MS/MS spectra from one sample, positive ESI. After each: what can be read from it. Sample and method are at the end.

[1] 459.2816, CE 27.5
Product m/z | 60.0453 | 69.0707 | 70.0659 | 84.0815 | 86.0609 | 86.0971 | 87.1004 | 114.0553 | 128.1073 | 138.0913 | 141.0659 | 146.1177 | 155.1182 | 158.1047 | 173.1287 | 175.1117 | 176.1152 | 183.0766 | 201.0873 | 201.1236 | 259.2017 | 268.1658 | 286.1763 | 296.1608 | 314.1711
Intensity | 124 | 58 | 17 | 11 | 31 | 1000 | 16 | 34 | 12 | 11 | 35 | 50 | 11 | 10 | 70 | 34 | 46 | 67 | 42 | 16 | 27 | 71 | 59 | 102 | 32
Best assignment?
Ion formula probably C21H39N4O7+. The call may need more than this one scan.
Fragment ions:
  60.0453 = C2H6NO+
  69.0707 = C5H9+
  86.0971 = C5H12N+
  146.1177 = C7H16NO2+
  173.1287 = C8H17N2O2+
  183.0766 = C8H11N2O3+
  201.0873 = C8H13N2O4+
  268.1658 = C13H22N3O3+
  286.1763 = C13H24N3O4+
  296.1608 = C14H22N3O4+

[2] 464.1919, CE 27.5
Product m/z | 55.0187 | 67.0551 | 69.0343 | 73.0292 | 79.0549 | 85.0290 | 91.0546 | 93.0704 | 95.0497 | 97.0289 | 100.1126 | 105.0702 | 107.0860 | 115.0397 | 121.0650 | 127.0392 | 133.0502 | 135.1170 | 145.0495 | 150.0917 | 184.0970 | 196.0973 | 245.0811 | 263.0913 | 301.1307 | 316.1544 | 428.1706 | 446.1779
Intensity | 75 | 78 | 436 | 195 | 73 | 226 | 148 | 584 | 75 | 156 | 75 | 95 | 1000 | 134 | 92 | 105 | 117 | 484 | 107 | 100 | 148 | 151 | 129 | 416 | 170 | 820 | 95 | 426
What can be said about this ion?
Ion formula probably C23H30NO9+.
Fragment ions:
  55.0187 = C3H3O+
  67.0551 = C5H7+
  69.0343 = C4H5O+
  73.0292 = C3H5O2+
  79.0549 = C6H7+
  85.0290 = C4H5O2+
  91.0546 = C7H7+
  93.0704 = C7H9+
  95.0497 = C6H7O+
  97.0289 = C5H5O2+
  100.1126 = C6H14N+
  105.0702 = C8H9+
  107.0860 = C8H11+
  115.0397 = C5H7O3+
  121.0650 = C8H9O+
  127.0392 = C6H7O3+
  133.0502 = C5H9O4+
  135.1170 = C10H15+
  145.0495 = C6H9O4+
  150.0917 = C9H12NO+
  184.0970 = C9H14NO3+
  196.0973 = C10H14NO3+
  245.0811 = C14H13O4+
  263.0913 = C14H15O5+
  301.1307 = C17H19NO4+•
  316.1544 = C18H22NO4+
  428.1706 = C23H26NO7+ loss of 2 H2O

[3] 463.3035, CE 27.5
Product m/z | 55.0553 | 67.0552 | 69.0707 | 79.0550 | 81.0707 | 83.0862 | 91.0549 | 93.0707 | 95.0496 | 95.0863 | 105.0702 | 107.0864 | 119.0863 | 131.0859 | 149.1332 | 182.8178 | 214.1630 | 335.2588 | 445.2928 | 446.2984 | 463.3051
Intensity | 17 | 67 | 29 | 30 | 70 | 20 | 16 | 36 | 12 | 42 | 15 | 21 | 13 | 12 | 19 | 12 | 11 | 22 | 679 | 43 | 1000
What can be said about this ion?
C25H44NaO6+; most likely C25H44O6 as [M+Na]+. No structure assigned.
Fragment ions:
  67.0552 = C5H7+
  69.0707 = C5H9+
  79.0550 = C6H7+
  81.0707 = C6H9+
  93.0707 = C7H9+
  95.0863 = C7H11+
  445.2928 = C25H42NaO5+ loss of H2O
  463.3051 = C25H44NaO6+ (precursor)

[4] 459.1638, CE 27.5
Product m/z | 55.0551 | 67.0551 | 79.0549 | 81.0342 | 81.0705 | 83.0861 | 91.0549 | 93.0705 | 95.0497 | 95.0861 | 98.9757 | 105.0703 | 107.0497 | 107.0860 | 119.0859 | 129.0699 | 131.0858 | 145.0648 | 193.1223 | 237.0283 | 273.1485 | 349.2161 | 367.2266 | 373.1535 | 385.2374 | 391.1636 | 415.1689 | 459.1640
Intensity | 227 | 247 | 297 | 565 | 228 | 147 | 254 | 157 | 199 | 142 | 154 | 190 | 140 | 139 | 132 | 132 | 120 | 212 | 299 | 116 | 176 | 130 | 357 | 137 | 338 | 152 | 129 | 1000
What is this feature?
Fragments with one fitting formula: 131.0858 C10H11+, 129.0699 C10H9+, 119.0859 C9H11+, 107.0860 C8H11+, 107.0497 C7H7O+, 105.0703 C8H9+, 95.0861 C7H11+, 95.0497 C6H7O+, 93.0705 C7H9+, 91.0549 C7H7+, 83.0861 C6H11+. Commonly read as 91.0549 (benzyl or tropylium), though other structures fit. No confident formula. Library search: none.

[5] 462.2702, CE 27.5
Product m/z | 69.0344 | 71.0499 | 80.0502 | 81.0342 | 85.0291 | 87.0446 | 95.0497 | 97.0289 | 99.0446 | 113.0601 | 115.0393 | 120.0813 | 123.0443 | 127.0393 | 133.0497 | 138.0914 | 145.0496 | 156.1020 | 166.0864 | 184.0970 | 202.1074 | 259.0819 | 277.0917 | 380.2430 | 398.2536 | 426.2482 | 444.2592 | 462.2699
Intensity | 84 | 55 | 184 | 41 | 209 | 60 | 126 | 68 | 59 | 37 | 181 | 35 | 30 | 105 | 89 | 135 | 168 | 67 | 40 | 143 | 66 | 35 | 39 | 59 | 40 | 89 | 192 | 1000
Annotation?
Ion formula probably C22H40NO9+.
Fragment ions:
  69.0344 = C4H5O+
  71.0499 = C4H7O+
  80.0502 = C5H6N+
  81.0342 = C5H5O+
  85.0291 = C4H5O2+
  87.0446 = C4H7O2+
  95.0497 = C6H7O+
  97.0289 = C5H5O2+
  99.0446 = C5H7O2+
  113.0601 = C6H9O2+
  115.0393 = C5H7O3+
  120.0813 = C8H10N+
  123.0443 = C7H7O2+
  127.0393 = C6H7O3+
  133.0497 = C5H9O4+
  138.0914 = C8H12NO+
  145.0496 = C6H9O4+
  156.1020 = C8H14NO2+
  166.0864 = C9H12NO2+
  184.0970 = C9H14NO3+
  202.1074 = C9H16NO4+
  259.0819 = C11H15O7+
  277.0917 = C11H17O8+
  380.2430 = C21H34NO5+ loss of CH6O4
  398.2536 = C21H36NO6+ loss of CH2O2 + H2O
  426.2482 = C22H36NO7+ loss of 2 H2O
  444.2592 = C22H38NO8+ loss of H2O
  462.2699 = C22H40NO9+ (precursor)

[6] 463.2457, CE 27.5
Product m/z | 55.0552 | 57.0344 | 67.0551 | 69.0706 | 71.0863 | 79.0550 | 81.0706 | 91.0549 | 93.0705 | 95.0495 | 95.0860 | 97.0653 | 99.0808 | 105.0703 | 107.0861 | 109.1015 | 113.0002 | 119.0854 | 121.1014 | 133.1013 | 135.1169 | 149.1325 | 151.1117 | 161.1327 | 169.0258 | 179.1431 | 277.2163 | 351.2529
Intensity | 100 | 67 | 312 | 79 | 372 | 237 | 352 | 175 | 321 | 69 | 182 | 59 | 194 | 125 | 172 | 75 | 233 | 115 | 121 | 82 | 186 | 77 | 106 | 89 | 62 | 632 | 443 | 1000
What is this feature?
Fragments with one fitting formula: 161.1327 C12H17+, 151.1117 C10H15O+, 149.1325 C11H17+, 135.1169 C10H15+, 133.1013 C10H13+, 121.1014 C9H13+, 119.0854 C9H11+, 109.1015 C8H13+, 107.0861 C8H11+, 105.0703 C8H9+, 99.0808 C6H11O+, 97.0653 C6H9O+, 95.0860 C7H11+, 95.0495 C6H7O+, 93.0705 C7H9+, 91.0549 C7H7+. Commonly read as 91.0549 (benzyl or tropylium), though other structures fit. Candidate ion formulas, none certain: C22H40O8P+, score 0.40. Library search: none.

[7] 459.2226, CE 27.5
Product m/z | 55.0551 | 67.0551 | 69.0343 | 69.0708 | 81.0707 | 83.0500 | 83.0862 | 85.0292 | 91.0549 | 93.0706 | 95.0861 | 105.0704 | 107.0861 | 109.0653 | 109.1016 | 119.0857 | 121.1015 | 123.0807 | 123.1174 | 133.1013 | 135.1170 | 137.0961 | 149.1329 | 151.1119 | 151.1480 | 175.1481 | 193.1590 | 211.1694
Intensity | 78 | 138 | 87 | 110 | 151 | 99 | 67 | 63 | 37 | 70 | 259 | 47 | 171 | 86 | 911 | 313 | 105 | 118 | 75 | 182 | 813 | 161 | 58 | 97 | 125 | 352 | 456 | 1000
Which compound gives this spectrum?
Tentatively CC1=CC(=O)CC(C)(C)C1CCC(C)OC1OC(COC(=O)CC(=O)O)C(O)C(O)C1O or a related isomer (C22H34O10, [M+H]+). Likely class: Fatty Acyls.
Fragment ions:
  55.0551 = C4H7+
  67.0551 = C5H7+
  69.0343 = C4H5O+
  69.0708 = C5H9+
  81.0707 = C6H9+
  83.0500 = C5H7O+
  83.0862 = C6H11+
  85.0292 = C4H5O2+
  93.0706 = C7H9+
  95.0861 = C7H11+
  105.0704 = C8H9+
  107.0861 = C8H11+
  109.0653 = C7H9O+
  109.1016 = C8H13+
  119.0857 = C9H11+
  121.1015 = C9H13+
  123.0807 = C8H11O+
  123.1174 = C9H15+
  133.1013 = C10H13+
  135.1170 = C10H15+
  137.0961 = C9H13O+
  149.1329 = C11H17+
  151.1119 = C10H15O+
  151.1480 = C11H19+
  175.1481 = C13H19+
  193.1590 = C13H21O+
  211.1694 = C13H23O2+
Chance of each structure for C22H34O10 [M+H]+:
  CC1=CC(=O)CC(C)(C)C1CCC(C)OC1OC(COC(=O)CC(=O)O)C(O)C(O)C1O: 68%
  not listed: 32%

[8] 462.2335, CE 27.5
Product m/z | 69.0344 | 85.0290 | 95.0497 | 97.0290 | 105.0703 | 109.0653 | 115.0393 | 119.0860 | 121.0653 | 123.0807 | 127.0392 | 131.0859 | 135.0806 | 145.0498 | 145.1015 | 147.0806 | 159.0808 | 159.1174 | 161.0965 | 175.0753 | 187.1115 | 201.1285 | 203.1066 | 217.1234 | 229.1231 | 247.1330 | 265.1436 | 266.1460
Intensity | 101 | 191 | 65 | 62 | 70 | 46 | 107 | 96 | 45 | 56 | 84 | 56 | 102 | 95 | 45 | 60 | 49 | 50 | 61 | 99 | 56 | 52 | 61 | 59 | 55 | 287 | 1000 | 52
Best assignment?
Tentatively dihydrophaseic acid 4-O-glucoside, CC(C=CC1(O)C2(C)COC1(C)CC(OC1OC(CO)C(O)C(O)C1O)C2)=CC(=O)O or a related isomer (C21H32O10, [M+NH4]+). Likely class: Prenol lipids.
Fragment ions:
  69.0344 = C4H5O+
  85.0290 = C4H5O2+
  95.0497 = C6H7O+
  97.0290 = C5H5O2+
  105.0703 = C8H9+
  109.0653 = C7H9O+
  115.0393 = C5H7O3+
  119.0860 = C9H11+
  121.0653 = C8H9O+
  123.0807 = C8H11O+
  127.0392 = C6H7O3+
  131.0859 = C10H11+
  135.0806 = C9H11O+
  145.0498 = C6H9O4+
  145.1015 = C11H13+
  147.0806 = C10H11O+
  159.0808 = C11H11O+
  159.1174 = C12H15+
  161.0965 = C11H13O+
  175.0753 = C11H11O2+
  187.1115 = C13H15O+
  203.1066 = C13H15O2+
  229.1231 = C15H17O2+
  247.1330 = C15H19O3+
  265.1436 = C15H21O4+
Chance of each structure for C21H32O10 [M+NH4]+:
  dihydrophaseic acid 4-O-glucoside, CC(C=CC1(O)C2(C)COC1(C)CC(OC1OC(CO)C(O)C(O)C1O)C2)=CC(=O)O: 41%
  CC1C2(OC3OC(CO)C(O)C(O)C3O)CC34CC(=O)OC3(CC(O)C4C)C1(C)CO2: 11%
  not listed: 48%

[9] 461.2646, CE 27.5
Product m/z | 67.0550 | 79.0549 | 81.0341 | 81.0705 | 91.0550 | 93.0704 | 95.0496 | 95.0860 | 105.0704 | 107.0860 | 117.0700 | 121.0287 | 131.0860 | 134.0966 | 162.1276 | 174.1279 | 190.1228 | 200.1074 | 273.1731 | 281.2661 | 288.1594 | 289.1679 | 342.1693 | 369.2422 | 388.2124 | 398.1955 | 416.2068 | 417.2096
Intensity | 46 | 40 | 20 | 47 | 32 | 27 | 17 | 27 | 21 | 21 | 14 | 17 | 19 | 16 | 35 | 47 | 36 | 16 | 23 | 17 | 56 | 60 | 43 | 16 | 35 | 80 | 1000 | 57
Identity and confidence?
Losses from the precursor: C2H7N to 416.2068. Candidate ion formulas, none certain: C25H37N2O6+, score 0.64. If C25H37N2O6+: fragments: 416.2068 C23H30NO6+, 398.1955 C23H28NO5+, 342.1693 C20H24NO4+, 288.1594 C17H22NO3+, 174.1279 C12H16N+, 81.0705 C6H9+, 79.0549 C6H7+, 67.0550 C5H7+. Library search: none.

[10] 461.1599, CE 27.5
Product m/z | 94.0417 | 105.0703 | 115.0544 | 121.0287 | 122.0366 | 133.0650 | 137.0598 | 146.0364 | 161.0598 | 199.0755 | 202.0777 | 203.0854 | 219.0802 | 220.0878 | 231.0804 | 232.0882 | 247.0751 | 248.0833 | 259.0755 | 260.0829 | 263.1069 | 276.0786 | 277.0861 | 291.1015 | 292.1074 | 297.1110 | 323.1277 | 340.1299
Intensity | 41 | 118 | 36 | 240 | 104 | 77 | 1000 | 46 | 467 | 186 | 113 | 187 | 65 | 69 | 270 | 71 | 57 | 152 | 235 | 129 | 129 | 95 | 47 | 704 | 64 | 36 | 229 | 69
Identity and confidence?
C27H25O7+; most likely C27H24O7 as [M+H]+. No structure assigned.
Fragment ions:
  105.0703 = C8H9+
  121.0287 = C7H5O2+
  122.0366 = C7H6O2+•
  133.0650 = C9H9O+
  137.0598 = C8H9O2+
  161.0598 = C10H9O2+
  199.0755 = C13H11O2+
  202.0777 = C16H10+•
  203.0854 = C16H11+
  219.0802 = C16H11O+
  231.0804 = C17H11O+
  247.0751 = C17H11O2+
  248.0833 = C17H12O2+•
  259.0755 = C18H11O2+
  260.0829 = C18H12O2+•
  263.1069 = C18H15O2+
  277.0861 = C18H13O3+
  291.1015 = C19H15O3+
  323.1277 = C20H19O4+

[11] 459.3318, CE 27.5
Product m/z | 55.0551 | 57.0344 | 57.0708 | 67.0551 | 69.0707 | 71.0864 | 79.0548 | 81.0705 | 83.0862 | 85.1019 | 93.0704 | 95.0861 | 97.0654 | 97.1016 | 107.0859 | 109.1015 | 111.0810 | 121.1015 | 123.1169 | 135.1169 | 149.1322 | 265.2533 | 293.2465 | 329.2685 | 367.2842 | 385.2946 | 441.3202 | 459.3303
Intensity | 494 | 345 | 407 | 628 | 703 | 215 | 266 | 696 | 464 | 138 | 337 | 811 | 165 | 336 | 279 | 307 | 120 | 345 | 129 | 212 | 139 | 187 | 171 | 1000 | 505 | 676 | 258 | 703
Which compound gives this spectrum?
Ion formula probably C25H47O7+.
Fragment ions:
  55.0551 = C4H7+
  57.0344 = C3H5O+
  57.0708 = C4H9+
  67.0551 = C5H7+
  69.0707 = C5H9+
  71.0864 = C5H11+
  79.0548 = C6H7+
  81.0705 = C6H9+
  83.0862 = C6H11+
  85.1019 = C6H13+
  93.0704 = C7H9+
  95.0861 = C7H11+
  97.0654 = C6H9O+
  97.1016 = C7H13+
  107.0859 = C8H11+
  109.1015 = C8H13+
  111.0810 = C7H11O+
  121.1015 = C9H13+
  123.1169 = C9H15+
  135.1169 = C10H15+
  149.1322 = C11H17+
  265.2533 = C18H33O+
  329.2685 = C19H37O4+
  367.2842 = C22H39O4+ loss of C3H8O3
  385.2946 = C22H41O5+ loss of C3H6O2
  441.3202 = C25H45O6+ loss of H2O
  459.3303 = C25H47O7+ (precursor)
Chance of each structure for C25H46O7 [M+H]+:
  CCCCCCCCCCCCCCCCCC(=O)OC(C(C)=O)C(=O)OCC(O)CO: 20%
  not listed: 80%

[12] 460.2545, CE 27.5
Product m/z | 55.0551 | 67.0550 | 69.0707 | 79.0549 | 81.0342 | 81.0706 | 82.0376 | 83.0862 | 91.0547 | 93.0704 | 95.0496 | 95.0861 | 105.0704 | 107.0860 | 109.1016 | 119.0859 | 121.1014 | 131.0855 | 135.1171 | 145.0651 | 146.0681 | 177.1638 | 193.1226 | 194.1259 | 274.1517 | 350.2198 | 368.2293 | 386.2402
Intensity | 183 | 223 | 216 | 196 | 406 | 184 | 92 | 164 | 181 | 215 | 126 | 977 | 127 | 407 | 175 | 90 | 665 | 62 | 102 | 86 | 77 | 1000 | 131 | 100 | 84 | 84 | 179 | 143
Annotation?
Fragments with one fitting formula: 135.1171 C10H15+, 131.0855 C10H11+, 121.1014 C9H13+, 119.0859 C9H11+, 109.1016 C8H13+, 107.0860 C8H11+, 105.0704 C8H9+, 95.0861 C7H11+, 95.0496 C6H7O+, 93.0704 C7H9+, 91.0547 C7H7+, 83.0862 C6H11+. Commonly read as 91.0547 (benzyl or tropylium), though other structures fit. No confident formula. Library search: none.

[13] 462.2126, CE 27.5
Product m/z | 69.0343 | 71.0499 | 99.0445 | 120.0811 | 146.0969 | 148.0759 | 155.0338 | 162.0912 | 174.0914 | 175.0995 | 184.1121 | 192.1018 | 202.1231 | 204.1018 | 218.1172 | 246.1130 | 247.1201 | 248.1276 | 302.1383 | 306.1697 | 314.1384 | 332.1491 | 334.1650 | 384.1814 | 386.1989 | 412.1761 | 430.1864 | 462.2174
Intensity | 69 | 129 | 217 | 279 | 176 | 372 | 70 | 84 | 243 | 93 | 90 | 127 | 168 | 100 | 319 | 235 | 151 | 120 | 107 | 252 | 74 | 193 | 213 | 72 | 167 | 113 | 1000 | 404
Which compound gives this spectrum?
Ion formula probably C24H32NO8+.
Fragment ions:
  69.0343 = C4H5O+
  71.0499 = C4H7O+
  99.0445 = C5H7O2+
  120.0811 = C8H10N+
  146.0969 = C10H12N+
  148.0759 = C9H10NO+
  155.0338 = C7H7O4+
  162.0912 = C10H12NO+
  174.0914 = C11H12NO+
  184.1121 = C13H14N+
  192.1018 = C11H14NO2+
  202.1231 = C13H16NO+
  204.1018 = C12H14NO2+
  218.1172 = C13H16NO2+
  246.1130 = C14H16NO3+
  247.1201 = C14H17NO3+•
  248.1276 = C14H18NO3+
  302.1383 = C17H20NO4+
  306.1697 = C17H24NO4+
  314.1384 = C18H20NO4+
  332.1491 = C18H22NO5+
  334.1650 = C18H24NO5+
  384.1814 = C22H26NO5+ loss of C2H6O3
  412.1761 = C23H26NO6+ loss of CH6O2
  430.1864 = C23H28NO7+ loss of CH4O
  462.2174 = C24H32NO8+ (precursor)

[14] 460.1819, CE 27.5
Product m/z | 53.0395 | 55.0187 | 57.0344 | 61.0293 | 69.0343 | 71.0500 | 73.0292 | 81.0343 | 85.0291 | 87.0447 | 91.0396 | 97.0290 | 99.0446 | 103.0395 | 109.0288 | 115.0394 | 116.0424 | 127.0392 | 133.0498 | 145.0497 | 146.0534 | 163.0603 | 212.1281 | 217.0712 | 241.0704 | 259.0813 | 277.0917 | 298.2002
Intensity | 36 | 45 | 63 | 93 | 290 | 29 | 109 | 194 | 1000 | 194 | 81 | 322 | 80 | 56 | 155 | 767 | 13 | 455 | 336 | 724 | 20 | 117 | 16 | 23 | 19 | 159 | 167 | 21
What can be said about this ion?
Ion formula probably C20H30NO11+.
Fragment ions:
  55.0187 = C3H3O+
  57.0344 = C3H5O+
  61.0293 = C2H5O2+
  69.0343 = C4H5O+
  73.0292 = C3H5O2+
  81.0343 = C5H5O+
  85.0291 = C4H5O2+
  87.0447 = C4H7O2+
  91.0396 = C3H7O3+
  97.0290 = C5H5O2+
  99.0446 = C5H7O2+
  103.0395 = C4H7O3+
  109.0288 = C6H5O2+
  115.0394 = C5H7O3+
  127.0392 = C6H7O3+
  133.0498 = C5H9O4+
  145.0497 = C6H9O4+
  163.0603 = C6H11O5+
  259.0813 = C11H15O7+
  277.0917 = C11H17O8+

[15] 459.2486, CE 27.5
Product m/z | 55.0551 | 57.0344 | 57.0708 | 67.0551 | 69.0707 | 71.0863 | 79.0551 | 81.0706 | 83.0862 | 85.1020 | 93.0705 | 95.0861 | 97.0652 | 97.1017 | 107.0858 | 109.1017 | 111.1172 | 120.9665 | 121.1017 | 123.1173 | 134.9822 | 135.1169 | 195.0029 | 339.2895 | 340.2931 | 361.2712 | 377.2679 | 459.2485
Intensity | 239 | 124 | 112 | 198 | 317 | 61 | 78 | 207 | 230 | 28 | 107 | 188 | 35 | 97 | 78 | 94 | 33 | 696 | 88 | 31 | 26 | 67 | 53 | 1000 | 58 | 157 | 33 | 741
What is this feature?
Ion formula C21H41NaO7P+; adduct and structure open. Likely class: Glycerophospholipids.
Fragment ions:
  55.0551 = C4H7+
  57.0344 = C3H5O+
  57.0708 = C4H9+
  67.0551 = C5H7+
  69.0707 = C5H9+
  71.0863 = C5H11+
  79.0551 = C6H7+
  81.0706 = C6H9+
  83.0862 = C6H11+
  93.0705 = C7H9+
  95.0861 = C7H11+
  97.1017 = C7H13+
  107.0858 = C8H11+
  109.1017 = C8H13+
  121.1017 = C9H13+
  135.1169 = C10H15+
  195.0029 = C3H9NaO6P+
  361.2712 = C21H38NaO3+ loss of H3PO4
  459.2485 = C21H41NaO7P+ (precursor)

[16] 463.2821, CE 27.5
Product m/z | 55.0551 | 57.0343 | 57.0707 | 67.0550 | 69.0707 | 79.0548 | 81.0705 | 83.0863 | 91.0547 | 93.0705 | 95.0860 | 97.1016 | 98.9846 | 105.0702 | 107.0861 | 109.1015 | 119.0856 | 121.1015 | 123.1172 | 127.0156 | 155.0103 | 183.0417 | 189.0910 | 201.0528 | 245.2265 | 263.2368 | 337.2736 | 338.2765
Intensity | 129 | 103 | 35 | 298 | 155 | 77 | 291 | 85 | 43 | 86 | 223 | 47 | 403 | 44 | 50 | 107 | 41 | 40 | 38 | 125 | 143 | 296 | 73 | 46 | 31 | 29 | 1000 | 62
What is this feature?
Tentatively CCCCCC=CCC=CCCCCCCCC(=O)OCC(O)COP(=O)(O)OCC or a related isomer (C23H43O7P, [M+H]+).
Fragment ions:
  55.0551 = C4H7+
  57.0343 = C3H5O+
  67.0550 = C5H7+
  69.0707 = C5H9+
  79.0548 = C6H7+
  81.0705 = C6H9+
  83.0863 = C6H11+
  91.0547 = C7H7+
  93.0705 = C7H9+
  95.0860 = C7H11+
  97.1016 = C7H13+
  98.9846 = H4O4P+
  105.0702 = C8H9+
  107.0861 = C8H11+
  109.1015 = C8H13+
  119.0856 = C9H11+
  121.1015 = C9H13+
  127.0156 = C2H8O4P+
  155.0103 = C3H8O5P+
  183.0417 = C5H12O5P+
  189.0910 = C12H13O2+
  201.0528 = C5H14O6P+
  337.2736 = C21H37O3+
Chance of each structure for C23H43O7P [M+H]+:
  CCCCCC=CCC=CCCCCCCCC(=O)OCC(O)COP(=O)(O)OCC: 61%
  CCCCCC=CCC=CCCCCCCCC(=O)OC(CO)COP(=O)(O)OCC (in silico): 3%
  not listed: 36%

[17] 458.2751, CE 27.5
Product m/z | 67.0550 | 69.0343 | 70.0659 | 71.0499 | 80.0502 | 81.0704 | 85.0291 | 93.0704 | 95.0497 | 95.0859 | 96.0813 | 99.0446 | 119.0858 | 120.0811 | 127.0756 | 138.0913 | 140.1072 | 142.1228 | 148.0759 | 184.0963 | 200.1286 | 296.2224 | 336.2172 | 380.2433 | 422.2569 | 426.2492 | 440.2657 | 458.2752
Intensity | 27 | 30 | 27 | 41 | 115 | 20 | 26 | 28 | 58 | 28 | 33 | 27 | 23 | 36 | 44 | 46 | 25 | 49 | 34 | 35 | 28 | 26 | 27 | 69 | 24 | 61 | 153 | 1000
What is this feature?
Ion formula probably C23H40NO8+.
Fragment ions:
  67.0550 = C5H7+
  69.0343 = C4H5O+
  70.0659 = C4H8N+
  71.0499 = C4H7O+
  80.0502 = C5H6N+
  81.0704 = C6H9+
  85.0291 = C4H5O2+
  93.0704 = C7H9+
  95.0497 = C6H7O+
  95.0859 = C7H11+
  96.0813 = C6H10N+
  99.0446 = C5H7O2+
  119.0858 = C9H11+
  120.0811 = C8H10N+
  127.0756 = C7H11O2+
  138.0913 = C8H12NO+
  140.1072 = C8H14NO+
  142.1228 = C8H16NO+
  148.0759 = C9H10NO+
  184.0963 = C9H14NO3+
  200.1286 = C10H18NO3+
  296.2224 = C17H30NO3+
  336.2172 = C19H30NO4+
  380.2433 = C21H34NO5+ loss of C2H6O3
  426.2492 = C22H36NO7+ loss of CH4O
  440.2657 = C23H38NO7+ loss of H2O
  458.2752 = C23H40NO8+ (precursor)

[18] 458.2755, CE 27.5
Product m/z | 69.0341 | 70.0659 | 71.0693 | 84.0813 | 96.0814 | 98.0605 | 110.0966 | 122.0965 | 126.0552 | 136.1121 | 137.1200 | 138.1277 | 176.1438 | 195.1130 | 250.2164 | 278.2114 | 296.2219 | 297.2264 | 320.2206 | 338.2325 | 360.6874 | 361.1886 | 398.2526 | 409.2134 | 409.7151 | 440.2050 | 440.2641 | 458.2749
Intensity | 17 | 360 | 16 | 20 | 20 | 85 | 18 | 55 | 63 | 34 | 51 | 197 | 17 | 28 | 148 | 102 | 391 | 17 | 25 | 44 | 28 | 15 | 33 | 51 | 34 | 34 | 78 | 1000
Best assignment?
Ion formula probably C23H40NO8+.
Fragment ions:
  69.0341 = C4H5O+
  70.0659 = C4H8N+
  84.0813 = C5H10N+
  96.0814 = C6H10N+
  98.0605 = C5H8NO+
  110.0966 = C7H12N+
  122.0965 = C8H12N+
  126.0552 = C6H8NO2+
  136.1121 = C9H14N+
  138.1277 = C9H16N+
  176.1438 = C12H18N+
  250.2164 = C16H28NO+
  278.2114 = C17H28NO2+
  296.2219 = C17H30NO3+
  338.2325 = C19H32NO4+
  398.2526 = C21H36NO6+ loss of C2H4O2
  440.2641 = C23H38NO7+ loss of H2O
  458.2749 = C23H40NO8+ (precursor)

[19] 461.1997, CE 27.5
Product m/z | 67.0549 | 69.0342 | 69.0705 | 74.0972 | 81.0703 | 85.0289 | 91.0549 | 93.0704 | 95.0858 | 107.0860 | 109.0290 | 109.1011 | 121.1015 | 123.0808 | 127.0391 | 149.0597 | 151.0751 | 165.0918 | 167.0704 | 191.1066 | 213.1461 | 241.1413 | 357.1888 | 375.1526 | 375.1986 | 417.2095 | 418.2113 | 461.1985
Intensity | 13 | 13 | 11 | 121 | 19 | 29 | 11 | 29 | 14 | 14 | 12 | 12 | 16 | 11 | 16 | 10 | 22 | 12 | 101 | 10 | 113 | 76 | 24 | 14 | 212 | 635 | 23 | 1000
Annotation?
Ion formula probably C19H34NaO11+.
Fragment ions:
  85.0289 = C4H5O2+
  93.0704 = C7H9+
  167.0704 = C9H11O3+
  213.1461 = C10H22NaO3+
  241.1413 = C11H22NaO4+
  375.1986 = C16H32NaO8+ loss of C3H2O3
  417.2095 = C18H34NaO9+ loss of CO2
  461.1985 = C19H34NaO11+ (precursor)

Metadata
Species named by the depositors: Stemona japonica
MS platform: Q Exactive
Title: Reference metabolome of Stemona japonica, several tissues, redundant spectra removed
